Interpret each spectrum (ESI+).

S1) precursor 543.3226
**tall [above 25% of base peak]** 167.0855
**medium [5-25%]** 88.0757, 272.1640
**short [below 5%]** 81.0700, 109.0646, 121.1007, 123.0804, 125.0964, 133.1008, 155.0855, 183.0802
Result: Best ion formula, uncertain: C34H43N2O4+. Class: Benzene and substituted derivatives. (p = 0.69). Observed at 228 s.
Assigned peaks: m/z 272.1640 C17H22NO2+ | m/z 183.0802 C13H11O+ | m/z 167.0855 C13H11+ | m/z 88.0757 C4H10NO+
Chance of each structure for C17H21NO2 [2M+H]+: Diphenhydramine-N-oxide, C[N+](C)([O-])CCOC(c1ccccc1)c1ccccc1 (0.30) | none of these (0.70)

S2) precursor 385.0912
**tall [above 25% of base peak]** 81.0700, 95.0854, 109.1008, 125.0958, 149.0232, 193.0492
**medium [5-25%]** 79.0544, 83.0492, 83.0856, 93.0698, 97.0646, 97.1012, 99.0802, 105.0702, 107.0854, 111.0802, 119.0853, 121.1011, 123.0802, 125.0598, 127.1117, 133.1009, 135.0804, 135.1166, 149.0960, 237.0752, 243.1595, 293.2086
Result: The ion at 193.0492 would be the monomer if this is a proton-bound dimer. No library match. Formula candidates: C20H17O8+ 0.83; C12H21N2O10S+ 0.14. Assuming C20H17O8+: assigned ions: 237.0752 C12H13O5+, 193.0492 C10H9O4+, 149.0232 C8H5O3+, 125.0598 C7H9O2+, 123.0802 C8H11O+, 119.0853 C9H11+, 107.0854 C8H11+, 105.0702 C8H9+, 97.0646 C6H9O+, 93.0698 C7H9+, 83.0492 C5H7O+, 81.0700 C6H9+, 79.0544 C6H7+. Observed at 285 s.

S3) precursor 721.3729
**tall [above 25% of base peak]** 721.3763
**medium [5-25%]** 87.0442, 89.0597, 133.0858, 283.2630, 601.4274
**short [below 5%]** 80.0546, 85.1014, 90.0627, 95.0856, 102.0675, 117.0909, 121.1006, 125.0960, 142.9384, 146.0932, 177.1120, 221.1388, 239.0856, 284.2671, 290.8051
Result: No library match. No formula scored well. By mass alone: 133.0858 C6H13O3+, 117.0909 C6H13O2+, 95.0856 C7H11+, 89.0597 C4H9O2+, 87.0442 C4H7O2+. Possible markers: 133.0858 (polyethylene glycol unit), 89.0597 (polyethylene glycol unit). Observed at 391 s.

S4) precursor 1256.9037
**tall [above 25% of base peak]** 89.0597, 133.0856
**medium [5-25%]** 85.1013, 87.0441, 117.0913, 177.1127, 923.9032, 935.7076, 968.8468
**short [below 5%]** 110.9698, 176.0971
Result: C62H130NO23+; most likely C62H126O23 as [M+NH4]+. No structure assigned. (p = 0.72). Observed at 485 s.
Assigned peaks: m/z 923.9032 C59H119O6+ | m/z 177.1127 C8H17O4+ | m/z 133.0856 C6H13O3+ | m/z 117.0913 C6H13O2+ | m/z 89.0597 C4H9O2+ | m/z 87.0441 C4H7O2+ | m/z 85.1013 C6H13+
Chance of each structure for C62H126O23 [M+NH4]+: CCCCCCCCCCCCCCCCCCOCCOCCOCCOCCOCCOCCOCCOCCOCCOCCOCCOCCOCCOCCOCCOCCOCCOCCOCCOCCOCCOCCO (0.41) | none of these (0.59)

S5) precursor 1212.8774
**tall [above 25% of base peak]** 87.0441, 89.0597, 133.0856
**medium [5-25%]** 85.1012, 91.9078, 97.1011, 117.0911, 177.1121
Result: Tentatively CCCCCCCCCCCCCCCCCCOCCOCCOCCOCCOCCOCCOCCOCCOCCOCCOCCOCCOCCOCCOCCOCCOCCOCCOCCOCCOCCO or a related isomer (C60H122O22, [M+NH4]+). (p = 0.51). Observed at 487 s.
Assigned peaks: m/z 177.1121 C8H17O4+ | m/z 133.0856 C6H13O3+ | m/z 117.0911 C6H13O2+ | m/z 97.1011 C7H13+ | m/z 89.0597 C4H9O2+ | m/z 87.0441 C4H7O2+ | m/z 85.1012 C6H13+
Chance of each structure for C60H122O22 [M+NH4]+: CCCCCCCCCCCCCCCCCCOCCOCCOCCOCCOCCOCCOCCOCCOCCOCCOCCOCCOCCOCCOCCOCCOCCOCCOCCOCCOCCO (0.42) | none of these (0.58)

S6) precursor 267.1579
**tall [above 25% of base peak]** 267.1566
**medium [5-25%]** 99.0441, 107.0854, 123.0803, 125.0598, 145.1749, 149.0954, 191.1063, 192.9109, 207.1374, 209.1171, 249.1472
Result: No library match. No formula scored well. Precursor loses H2O to 249.1472, C2H4O2 to 207.1374. By mass alone: 125.0598 C7H9O2+, 123.0803 C8H11O+, 107.0854 C8H11+, 99.0441 C5H7O2+. Observed at 600 s.

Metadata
Species named by the depositors: Homo sapiens
Instrument: Q Exactive
Study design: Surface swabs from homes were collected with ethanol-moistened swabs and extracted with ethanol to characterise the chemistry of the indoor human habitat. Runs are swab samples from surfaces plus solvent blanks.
Extract: ethanol
Material: surface swab
Setting: house
Study: Homechem LCMS data
Repository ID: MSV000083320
